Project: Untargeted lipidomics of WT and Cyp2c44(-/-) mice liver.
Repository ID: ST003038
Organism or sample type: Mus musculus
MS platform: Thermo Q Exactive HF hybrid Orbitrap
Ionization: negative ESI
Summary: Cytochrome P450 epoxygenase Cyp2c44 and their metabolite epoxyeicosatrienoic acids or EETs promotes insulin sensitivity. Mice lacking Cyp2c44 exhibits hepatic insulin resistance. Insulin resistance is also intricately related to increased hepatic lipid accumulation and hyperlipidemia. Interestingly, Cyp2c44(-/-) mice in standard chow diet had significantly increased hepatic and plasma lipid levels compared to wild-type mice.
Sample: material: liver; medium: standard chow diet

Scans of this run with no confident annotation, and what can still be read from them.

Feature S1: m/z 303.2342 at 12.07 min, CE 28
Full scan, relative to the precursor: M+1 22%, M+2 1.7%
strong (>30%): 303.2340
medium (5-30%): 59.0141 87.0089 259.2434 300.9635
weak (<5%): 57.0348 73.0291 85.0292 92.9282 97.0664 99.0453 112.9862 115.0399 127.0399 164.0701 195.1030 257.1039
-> The ion is C20H31O2-. This scan alone may not settle the call.

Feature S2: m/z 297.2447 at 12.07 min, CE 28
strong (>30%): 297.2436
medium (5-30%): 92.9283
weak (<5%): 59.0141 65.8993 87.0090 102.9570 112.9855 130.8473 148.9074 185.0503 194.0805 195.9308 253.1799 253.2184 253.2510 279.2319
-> Tentative composition C18H33O3-. The spectrum may be mixed.

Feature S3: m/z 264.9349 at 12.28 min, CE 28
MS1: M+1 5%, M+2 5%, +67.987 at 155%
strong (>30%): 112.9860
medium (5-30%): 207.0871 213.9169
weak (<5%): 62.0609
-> Likely inorganic or metal-containing ion.

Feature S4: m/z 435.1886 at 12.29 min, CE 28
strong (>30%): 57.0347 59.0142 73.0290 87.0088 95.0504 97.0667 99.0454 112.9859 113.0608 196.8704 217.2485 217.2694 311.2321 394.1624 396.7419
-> Tentative composition C19H31O11-. Another ion of the same compound would help confirm this. The spectrum may be mixed.
Fragment ions: 57.0347 C3H5O- | 59.0142 C2H3O2- | 73.0290 C3H5O2- | 87.0088 C3H3O3- | 95.0504 C6H7O- | 97.0667 C6H9O- | 99.0454 C5H7O2- | 113.0608 C6H9O2-

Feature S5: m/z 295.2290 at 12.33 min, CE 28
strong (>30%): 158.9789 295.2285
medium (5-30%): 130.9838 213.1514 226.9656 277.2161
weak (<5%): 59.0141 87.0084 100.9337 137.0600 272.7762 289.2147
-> The ion is C18H31O3-. This scan alone may not settle the call. The spectrum may be mixed.

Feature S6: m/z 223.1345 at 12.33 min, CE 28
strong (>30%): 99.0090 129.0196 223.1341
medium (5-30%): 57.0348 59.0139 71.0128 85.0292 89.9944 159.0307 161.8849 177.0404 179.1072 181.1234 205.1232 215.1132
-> The ion is C13H19O3-. The spectrum may be mixed.

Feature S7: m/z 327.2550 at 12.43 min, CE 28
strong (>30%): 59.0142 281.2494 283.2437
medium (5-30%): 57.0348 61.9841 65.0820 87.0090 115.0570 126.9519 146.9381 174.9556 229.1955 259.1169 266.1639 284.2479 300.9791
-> Tentative composition C19H35O4-. Another ion of the same compound would help confirm this. The spectrum may be mixed.
Fragment ions: 57.0348 C3H5O- | 59.0142 C2H3O2- | 87.0090 C3H3O3- | 229.1955 C17H25- (C2H10O4 lost) | 281.2494 C18H33O2- (CH2O2 lost)

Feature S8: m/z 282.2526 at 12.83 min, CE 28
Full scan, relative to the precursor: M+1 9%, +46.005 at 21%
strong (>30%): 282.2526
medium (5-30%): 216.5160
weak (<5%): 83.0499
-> Tentative composition C18H33O2-. The selected precursor is its M+1 isotope peak.

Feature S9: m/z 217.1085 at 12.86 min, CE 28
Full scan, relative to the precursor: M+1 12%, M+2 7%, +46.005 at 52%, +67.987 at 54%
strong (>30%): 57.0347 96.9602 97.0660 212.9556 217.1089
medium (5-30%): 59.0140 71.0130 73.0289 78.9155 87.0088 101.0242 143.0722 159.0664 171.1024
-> The ion is C10H17O5-.
Fragment ions: 57.0347 C3H5O- | 59.0140 C2H3O2- | 73.0289 C3H5O2- | 87.0088 C3H3O3- | 97.0660 C6H9O- | 101.0242 C4H5O3- | 143.0722 C7H11O3- (C3H6O2 lost) | 159.0664 C7H11O4- (C3H6O lost) | 171.1024 C9H15O3- (CH2O2 lost) | 217.1089 precursor

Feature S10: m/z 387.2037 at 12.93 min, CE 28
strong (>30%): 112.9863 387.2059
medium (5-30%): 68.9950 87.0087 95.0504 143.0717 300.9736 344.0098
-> Low-mass fragments fit 143.0717 C7H11O3-, 95.0504 C6H7O-, 87.0087 C3H3O3-. Formula: undetermined. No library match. The spectrum may be mixed.

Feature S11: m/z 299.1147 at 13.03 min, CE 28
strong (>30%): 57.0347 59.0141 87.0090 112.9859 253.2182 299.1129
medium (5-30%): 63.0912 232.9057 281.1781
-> Tentative composition C14H19O7-. Another ion of the same compound would help confirm this. The spectrum may be mixed.

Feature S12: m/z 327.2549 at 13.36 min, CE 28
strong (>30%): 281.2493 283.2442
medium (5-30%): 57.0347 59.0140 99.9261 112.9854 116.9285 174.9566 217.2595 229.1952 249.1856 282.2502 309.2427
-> Tentative composition C19H35O4-. Another ion of the same compound would help confirm this. The spectrum may be mixed.
Fragment ions: 57.0347 C3H5O- | 59.0140 C2H3O2- | 249.1856 C16H25O2- (C3H10O2 lost) | 281.2493 C18H33O2- (CH2O2 lost) | 309.2427 C19H33O3- (H2O lost)

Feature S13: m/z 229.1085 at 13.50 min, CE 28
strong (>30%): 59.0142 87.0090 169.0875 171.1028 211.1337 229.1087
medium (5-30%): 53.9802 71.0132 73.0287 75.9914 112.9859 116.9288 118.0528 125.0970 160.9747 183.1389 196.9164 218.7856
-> Tentative composition C11H17O5-. The spectrum may be mixed.
Fragment ions: 59.0142 C2H3O2- | 71.0132 C3H3O2- | 73.0287 C3H5O2- | 87.0090 C3H3O3- | 125.0970 C8H13O- | 169.0875 C9H13O3- (C2H4O2 lost) | 171.1028 C9H15O3- (C2H2O2 lost) | 229.1087 precursor

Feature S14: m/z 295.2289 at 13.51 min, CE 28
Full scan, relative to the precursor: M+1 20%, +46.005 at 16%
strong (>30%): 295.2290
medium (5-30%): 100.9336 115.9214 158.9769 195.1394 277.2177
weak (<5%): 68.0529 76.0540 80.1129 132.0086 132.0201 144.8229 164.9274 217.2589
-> Tentative composition C18H31O3-.

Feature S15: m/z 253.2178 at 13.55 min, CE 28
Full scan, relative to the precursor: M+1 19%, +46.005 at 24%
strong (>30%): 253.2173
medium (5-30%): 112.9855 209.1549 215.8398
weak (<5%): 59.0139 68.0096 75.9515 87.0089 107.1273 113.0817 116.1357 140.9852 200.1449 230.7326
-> The ion is C16H29O2-.

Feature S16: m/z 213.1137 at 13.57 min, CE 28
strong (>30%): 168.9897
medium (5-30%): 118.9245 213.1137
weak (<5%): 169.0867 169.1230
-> Tentative composition C11H17O4-. Another ion of the same compound would help confirm this. Much of the strong signal is not assigned to this ion. The spectrum may be mixed.

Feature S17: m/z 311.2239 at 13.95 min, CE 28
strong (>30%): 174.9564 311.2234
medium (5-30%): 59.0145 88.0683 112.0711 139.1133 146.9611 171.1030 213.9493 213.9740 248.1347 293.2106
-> Low-mass fragments fit 171.1030 C9H15O3-, 139.1133 C9H15O-, 59.0145 C2H3O2-. Formula: undetermined. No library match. The spectrum may be mixed.

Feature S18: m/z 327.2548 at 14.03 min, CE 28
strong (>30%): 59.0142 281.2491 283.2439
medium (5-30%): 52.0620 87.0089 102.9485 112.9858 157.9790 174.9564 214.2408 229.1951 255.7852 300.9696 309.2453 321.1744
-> Tentative composition C19H35O4-. The call may need more than this one scan. The spectrum may be mixed.

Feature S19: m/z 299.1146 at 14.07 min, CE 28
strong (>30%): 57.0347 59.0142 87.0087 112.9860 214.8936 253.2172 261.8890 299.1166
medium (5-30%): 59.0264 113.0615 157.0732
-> Tentative composition C14H19O7-. Another ion of the same compound would help confirm this. The spectrum may be mixed.

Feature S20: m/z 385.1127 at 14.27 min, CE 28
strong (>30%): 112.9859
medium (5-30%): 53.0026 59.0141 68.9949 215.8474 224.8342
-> Tentative composition C15H20F3O8-. Another ion of the same compound would help confirm this. The spectrum may be mixed.
Fragment ions: 53.0026 C3HO- | 59.0141 C2H3O2- | 68.9949 CF3- | 112.9859 C2F3O2-

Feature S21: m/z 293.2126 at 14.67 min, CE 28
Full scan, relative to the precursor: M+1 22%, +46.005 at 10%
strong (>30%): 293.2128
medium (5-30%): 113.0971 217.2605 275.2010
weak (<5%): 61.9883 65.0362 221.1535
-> The ion is C18H29O3-.

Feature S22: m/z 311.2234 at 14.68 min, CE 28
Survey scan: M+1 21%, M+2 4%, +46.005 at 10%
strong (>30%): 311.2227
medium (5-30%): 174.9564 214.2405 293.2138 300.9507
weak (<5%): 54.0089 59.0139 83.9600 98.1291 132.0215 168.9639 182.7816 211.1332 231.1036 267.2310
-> Likely formula C18H32O4 ([M-H]-, ion C18H31O4-).

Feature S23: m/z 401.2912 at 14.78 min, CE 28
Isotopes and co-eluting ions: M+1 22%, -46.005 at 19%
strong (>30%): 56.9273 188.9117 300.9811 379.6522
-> Tentative composition C22H41O6-. Much of the strong signal is not assigned to this ion.

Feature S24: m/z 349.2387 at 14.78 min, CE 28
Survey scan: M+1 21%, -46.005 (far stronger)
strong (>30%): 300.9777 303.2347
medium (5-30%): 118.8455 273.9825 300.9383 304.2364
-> The ion is C21H33O4-. Much of the strong signal is not assigned to this ion.

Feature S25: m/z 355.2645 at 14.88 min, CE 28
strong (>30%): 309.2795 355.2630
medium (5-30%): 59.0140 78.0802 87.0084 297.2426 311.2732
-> Tentative composition C24H35O2-. This scan alone may not settle the call. The spectrum may be mixed.
